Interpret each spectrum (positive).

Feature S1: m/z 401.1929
73.0644 | 100% "C4H9O+"; 93.8606 | 7%; 98.9837 | 23% "H4O4P+"; 101.0953 | 15% "C6H13O+"; 103.0378 | 12%; 107.0849 | 7% "C8H11+"; 121.9075 | 7%; 139.0751 | 8% "C8H11O2+"; 143.0092 | 18% "C2H8O5P+"; 192.2079 | 8%; 199.0719 | 19% "C6H16O5P+"; 210.1845 | 67%; 254.1742 | 13%; 268.7101 | 8%; 311.2320 | 12%; 314.7289 | 8%; 331.0177 | 8%; 355.2011 | 8%
Interpretation: Likely formula C16H33O9P ([M+H]+, ion C16H34O9P+). Class: Organic phosphoric acids and derivatives. A better scan would help confirm this. Estimated probability 0.90. Eluted at 823 s.
Ranked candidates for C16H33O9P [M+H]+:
  0.15 CCCCOCCOP(=O)(OCCOCCCC)OCCOCC(=O)O (in silico)
  0.85 not listed

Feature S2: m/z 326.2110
135.0802 | 23% "C9H11O+"; 136.0751 | 8% "C8H10NO+"; 149.0961 | 25% "C10H13O+"; 191.1427 | 100% "C13H19O+"; 210.1190 | 6%; 254.1274 | 11%; 284.2000 | 18% "C19H26NO+ (loss of C2H2O)"; 326.2091 | 14% "precursor"
Interpretation: Likely formula C21H27NO2 ([M+H]+, ion C21H28NO2+). Class: Benzene and substituted derivatives. Estimated probability 0.85. Eluted at 1068 s.

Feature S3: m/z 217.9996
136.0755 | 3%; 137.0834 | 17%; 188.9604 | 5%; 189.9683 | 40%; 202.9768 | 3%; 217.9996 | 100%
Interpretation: Tentative composition C8H11BrNO+. The selected precursor is its M+2 isotope peak. Eluted at 666 s.

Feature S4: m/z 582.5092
70.0924 | 6%; 72.9180 | 6%; 99.9499 | 7%; 138.1702 | 7%; 174.8322 | 6%; 212.8738 | 7%; 219.1745 | 100% "C15H23O+"; 331.2962 | 7%; 331.8427 | 6%; 366.1259 | 6%; 427.1830 | 7%; 553.0286 | 7%; 554.7795 | 6%
Interpretation: Tentative composition C35H68NO5+. Class: Carboxylic acids and derivatives. A better scan would help confirm this. Estimated probability 0.89. Eluted at 1352 s.

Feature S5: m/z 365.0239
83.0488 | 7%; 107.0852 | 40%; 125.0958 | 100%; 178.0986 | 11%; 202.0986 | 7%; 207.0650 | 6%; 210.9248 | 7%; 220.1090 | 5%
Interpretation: Fragments with one fitting formula: 125.0958 C8H13O+, 107.0852 C8H11+, 83.0488 C5H7O+. Tentative formulas, best first: C14H14BrN4O3+, score 0.31; C17H14ClO5S+, score 0.13. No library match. Eluted at 786 s.

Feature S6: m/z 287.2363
81.0697 | 7% "C6H9+"; 107.0847 | 6% "C8H11+"; 109.1003 | 6% "C8H13+"; 119.0850 | 4% "C9H11+"; 121.1010 | 7% "C9H13+"; 123.1160 | 7% "C9H15+"; 133.0999 | 5%; 135.1159 | 4% "C10H15+"; 147.1167 | 7% "C11H15+"; 149.1317 | 5% "C11H17+"; 161.1308 | 5%; 175.1471 | 5% "C13H19+"; 177.0670 | 15%; 177.1630 | 4% "C13H21+"; 185.1312 | 5% "C14H17+"; 199.1468 | 5% "C15H19+ (loss of C5H12O)"; 203.1416 | 4%; 205.1577 | 5% "C14H21O+ (loss of C6H10)"; 213.1625 | 5% "C16H21+ (loss of C4H10O)"; 217.1567 | 4%; 269.2253 | 15% "C20H29+ (loss of H2O)"; 287.2363 | 100% "precursor"
Interpretation: The ion is C20H31O+. Estimated probability 1.00. Eluted at 1249 s.

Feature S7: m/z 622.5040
59.0372 | 6%; 80.9061 | 5%; 135.1157 | 17% "C10H15+"; 143.1678 | 6%; 175.1467 | 10%; 186.0029 | 5% "C6H4NO6+"; 201.1889 | 5%; 219.1743 | 100% "C15H23O+"; 250.9221 | 6%; 267.0306 | 5%; 271.9195 | 5%; 308.1504 | 5%; 314.9982 | 5%; 338.3317 | 5%; 340.1760 | 6% "C17H26NO6+"; 357.8734 | 6%; 372.4370 | 6%; 407.2097 | 6%; 477.1887 | 5%; 494.0039 | 6%; 564.2969 | 5%; 616.3786 | 5%
Interpretation: Tentative composition C37H68NO6+. Eluted at 1300 s.

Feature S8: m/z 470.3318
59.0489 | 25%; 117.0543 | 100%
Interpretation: Fragments with one fitting formula: 117.0543 C5H9O3+, 59.0489 C3H7O+. No confident formula. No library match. Eluted at 646 s.

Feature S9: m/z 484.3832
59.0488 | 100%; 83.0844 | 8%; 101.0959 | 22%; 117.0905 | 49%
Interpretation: Fragments with one fitting formula: 117.0905 C6H13O2+, 101.0959 C6H13O+, 59.0488 C3H7O+. No confident formula. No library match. Eluted at 1023 s.

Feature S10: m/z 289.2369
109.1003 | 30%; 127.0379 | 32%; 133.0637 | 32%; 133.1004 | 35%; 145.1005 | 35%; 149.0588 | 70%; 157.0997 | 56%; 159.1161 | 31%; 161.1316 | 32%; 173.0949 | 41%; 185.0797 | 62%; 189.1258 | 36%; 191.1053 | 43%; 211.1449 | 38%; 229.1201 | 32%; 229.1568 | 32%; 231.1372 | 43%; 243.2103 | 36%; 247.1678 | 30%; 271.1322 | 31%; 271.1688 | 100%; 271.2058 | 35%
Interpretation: Tentative composition C16H33O4+. The call may need more than this one scan. Eluted at 898 s.

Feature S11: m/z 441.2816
275.1098 | 100% "C10H20NaO7+"; 353.0933 | 37%; 383.2756 | 7% "C20H40NaO5+ (loss of C2H2O2)"; 441.2824 | 62% "precursor"
Interpretation: Tentative composition C22H42NaO7+. This ion alone may not settle the call. Estimated probability 0.68. Eluted at 1117 s.

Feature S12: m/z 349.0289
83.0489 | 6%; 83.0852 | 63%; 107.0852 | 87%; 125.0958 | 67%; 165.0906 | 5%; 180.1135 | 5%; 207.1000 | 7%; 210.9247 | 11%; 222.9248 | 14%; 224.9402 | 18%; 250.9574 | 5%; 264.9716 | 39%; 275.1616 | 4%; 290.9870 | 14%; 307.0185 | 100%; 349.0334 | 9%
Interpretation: Neutral losses: C2H2O to 307.0185. Tentative formulas, best first: C14H14BrN4O2+, score 0.82; C17H14ClO4S+, score 0.10. If right, neutral C14H13BrN4O2, [M+H]+. If C14H14BrN4O2+: assigned ions: 307.0185 C12H12BrN4O+, 290.9870 C11H8BrN4O+, 264.9716 C9H6BrN4O+, 165.0906 C10H13O2+, 107.0852 C8H11+, 83.0852 C6H11+, 83.0489 C5H7O+. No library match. Eluted at 935 s.

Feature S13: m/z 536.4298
119.0842 | 5%; 133.1009 | 21% "C10H13+"; 135.1167 | 22% "C10H15+"; 149.9119 | 5%; 175.1474 | 62% "C13H19+"; 181.1191 | 9%; 186.2376 | 5%; 193.1581 | 100% "C13H21O+"; 199.1323 | 26% "C11H19O3+"; 237.1844 | 5% "C15H25O2+"; 255.1941 | 24% "C15H27O3+"; 296.2564 | 4%; 346.1290 | 4%; 347.9428 | 4%; 415.4314 | 5%; 421.7153 | 5%; 454.0732 | 5%; 474.1917 | 5%; 486.9161 | 5%; 503.5417 | 5%; 504.9262 | 4%; 510.8895 | 5%
Interpretation: Tentative composition C32H58NO5+. Estimated probability 0.80. Eluted at 1258 s.

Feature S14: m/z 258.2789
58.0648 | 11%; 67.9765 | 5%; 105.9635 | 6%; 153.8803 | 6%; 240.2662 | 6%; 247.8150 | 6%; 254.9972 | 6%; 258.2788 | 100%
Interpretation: The ion is C16H36NO+. Eluted at 1490 s.

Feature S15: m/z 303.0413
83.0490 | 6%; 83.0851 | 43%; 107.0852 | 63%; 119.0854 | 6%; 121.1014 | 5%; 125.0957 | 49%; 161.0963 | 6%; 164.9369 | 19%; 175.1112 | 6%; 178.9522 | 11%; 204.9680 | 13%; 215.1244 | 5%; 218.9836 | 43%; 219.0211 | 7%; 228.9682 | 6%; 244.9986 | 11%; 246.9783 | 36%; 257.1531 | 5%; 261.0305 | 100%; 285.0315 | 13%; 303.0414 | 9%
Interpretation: Neutral losses: H2O to 285.0315, C2H2O to 261.0305, C4H8 to 246.9783. Fragments with one fitting formula: 83.0851 C6H11+, 83.0490 C5H7O+. No confident formula. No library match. Eluted at 559 s.

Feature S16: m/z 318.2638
59.0489 | 19% "C3H7O+"; 128.1071 | 7% "C7H14NO+"; 140.1432 | 18% "C9H18N+"; 146.1173 | 14% "C7H16NO2+"; 158.1540 | 5% "C9H20NO+"; 214.1800 | 100% "C12H24NO2+"; 230.2110 | 6% "C13H28NO2+ (loss of C4H8O2)"; 318.2642 | 48% "precursor"
Interpretation: Likely formula C17H35NO4 ([M+H]+, ion C17H36NO4+). Estimated probability 0.81. Eluted at 489 s.

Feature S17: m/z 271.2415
95.0851 | 15% "C7H11+"; 109.1009 | 14% "C8H13+"; 123.1167 | 9% "C9H15+"; 145.1007 | 9% "C11H13+"; 147.1166 | 13% "C11H15+"; 149.1318 | 8% "C11H17+"; 159.1167 | 13% "C12H15+"; 161.1321 | 11% "C12H17+"; 173.1320 | 12% "C13H17+ (loss of C7H14)"; 175.1478 | 10% "C13H19+ (loss of C7H12)"; 185.1315 | 8% "C14H17+ (loss of C6H14)"; 187.1479 | 18% "C14H19+ (loss of C6H12)"; 201.1268 | 11%; 201.1628 | 16% "C15H21+ (loss of C5H10)"; 211.1484 | 9%; 215.1438 | 8%; 215.1789 | 14% "C16H23+ (loss of C4H8)"; 229.1595 | 9%; 229.1943 | 11% "C17H25+ (loss of C3H6)"; 253.1585 | 18%; 253.1946 | 9%; 271.2405 | 100% "precursor"
Interpretation: The ion is C20H31+. Estimated probability 1.00. Eluted at 1087 s.

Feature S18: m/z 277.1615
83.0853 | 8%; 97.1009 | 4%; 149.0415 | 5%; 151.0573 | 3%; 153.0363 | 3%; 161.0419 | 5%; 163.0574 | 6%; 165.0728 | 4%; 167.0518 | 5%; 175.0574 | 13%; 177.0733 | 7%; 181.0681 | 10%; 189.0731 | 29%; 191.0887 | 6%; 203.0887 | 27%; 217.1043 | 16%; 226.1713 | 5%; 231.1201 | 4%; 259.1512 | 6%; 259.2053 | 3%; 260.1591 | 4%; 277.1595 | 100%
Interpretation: Neutral losses: H2O to 259.1512, C2H6O to 231.1201. Tentative formulas, best first: C17H25OS+, score 0.73. If C17H25OS+: fragments: 259.1512 C17H23S+, 231.1201 C15H19S+, 217.1043 C14H17S+, 203.0887 C13H15S+, 191.0887 C12H15S+, 189.0731 C12H13S+, 181.0681 C10H13OS+, 177.0733 C11H13S+, 175.0574 C11H11S+, 167.0518 C9H11OS+, 165.0728 C10H13S+, 163.0574 C10H11S+, 161.0419 C10H9S+, 153.0363 C8H9OS+, 151.0573 C9H11S+, 149.0415 C9H9S+, 97.1009 C7H13+, 83.0853 C6H11+. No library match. Eluted at 1035 s.

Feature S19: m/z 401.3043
243.1742 | 27% "C17H23O+"; 259.1689 | 29% "C17H23O2+"; 271.1695 | 6% "C18H23O2+"; 289.1804 | 9%; 299.2363 | 10% "C21H31O+"; 327.2316 | 16% "C22H31O2+ (loss of C4H10O)"; 345.2421 | 100% "C22H33O3+ (loss of C4H8)"
Interpretation: Likely formula C26H40O3 ([M+H]+, ion C26H41O3+). Estimated probability 0.86. Eluted at 1288 s.

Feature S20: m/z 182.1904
63.9056 | 1%; 83.0854 | 4% "C6H11+ (loss of C6H13N)"; 100.1119 | 10% "C6H14N+ (loss of C6H10)"; 111.0218 | 1%; 124.0755 | 4%; 126.1262 | 1%; 140.0690 | 1%; 143.8950 | 1%; 156.1090 | 1%; 158.9853 | 1%; 164.0697 | 2%; 174.1951 | 1%; 182.1902 | 100% "precursor"
Interpretation: The ion is C12H24N+. A better scan would help confirm this. Estimated probability 0.98. Eluted at 360 s.

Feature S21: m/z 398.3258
71.0853 | 15% "C5H11+"; 85.1004 | 15% "C6H13+"; 89.0589 | 35%; 107.0682 | 16%; 110.8620 | 15%; 121.0647 | 100% "C8H9O+"; 122.0671 | 32%; 126.9644 | 18%; 165.0901 | 27% "C10H13O2+"; 271.7168 | 15%; 348.2201 | 16%; 391.0939 | 19%
Interpretation: Tentative composition C23H44NO4+. Estimated probability 0.85. Eluted at 1171 s.

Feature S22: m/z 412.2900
59.0488 | 22% "C3H7O+"; 68.9512 | 4%; 73.0788 | 5%; 77.0990 | 4%; 79.0384 | 5% "C2H7O3+"; 87.1059 | 5%; 117.0544 | 100% "C5H9O3+"; 175.0973 | 5%; 271.0654 | 5%; 314.2522 | 6%
Interpretation: Tentative composition C19H42NO8+. Estimated probability 0.51. Eluted at 552 s.

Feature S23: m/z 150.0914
50.9815 | 1%; 69.8946 | 1%; 79.9421 | 1%; 92.0494 | 3% "C6H6N+ (loss of C3H6O)"; 93.0970 | 1%; 93.9681 | 1%; 105.0698 | 4% "C8H9+ (loss of CH3NO)"; 110.0603 | 3% "C6H8NO+ (loss of C3H4)"; 122.0311 | 4%; 122.0594 | 1% "C7H8NO+ (loss of C2H4)"; 141.8419 | 1%; 141.9133 | 1%; 144.9258 | 1%; 150.0912 | 100% "precursor"
Interpretation: Likely formula C9H11NO ([M+H]+, ion C9H12NO+). A better scan would help confirm this. Estimated probability 0.79. Eluted at 138 s.
Ranked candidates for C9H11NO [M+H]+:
  0.10 9-azabicyclo[4.2.1]nona-2,4-diene-9-carbaldehyde, O=CN1C2C=CC=CC1CC2
  0.90 not listed

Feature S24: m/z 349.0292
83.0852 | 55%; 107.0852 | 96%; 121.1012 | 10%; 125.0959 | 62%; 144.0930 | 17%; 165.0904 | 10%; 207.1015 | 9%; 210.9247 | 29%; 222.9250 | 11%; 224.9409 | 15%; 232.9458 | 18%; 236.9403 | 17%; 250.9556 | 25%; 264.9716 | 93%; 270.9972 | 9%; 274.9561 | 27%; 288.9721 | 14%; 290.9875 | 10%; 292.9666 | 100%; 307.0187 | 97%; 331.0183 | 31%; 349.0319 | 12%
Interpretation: Neutral losses: H2O to 331.0183, C2H2O to 307.0187, C4H8 to 292.9666. Tentative formulas, best first: C10H15NaO10P+, score 0.54; C14H14BrN4O2+, score 0.27; C17H14ClO4S+, score 0.08. If right, neutral C10H15O10P, [M+Na]+. If C10H15NaO10P+: assigned ions: 331.0183 C10H13NaO9P+, 307.0187 C8H13NaO9P+, 292.9666 C6H7NaO10P+, 290.9875 C7H9NaO9P+, 288.9721 C7H7NaO9P+, 274.9561 C6H5NaO9P+, 270.9972 C8H9NaO7P+, 264.9716 C5H7NaO9P+, 250.9556 C4H5NaO9P+, 236.9403 C3H3NaO9P+, 232.9458 C4H3NaO8P+, 224.9409 C2H3NaO9P+, 222.9250 C2HNaO9P+, 210.9247 CHNaO9P+, 125.0959 C8H13O+, 107.0852 C8H11+, 83.0852 C6H11+. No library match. Eluted at 599 s.

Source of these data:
MS platform: Q Exactive
Sample: run type: blank
Dataset: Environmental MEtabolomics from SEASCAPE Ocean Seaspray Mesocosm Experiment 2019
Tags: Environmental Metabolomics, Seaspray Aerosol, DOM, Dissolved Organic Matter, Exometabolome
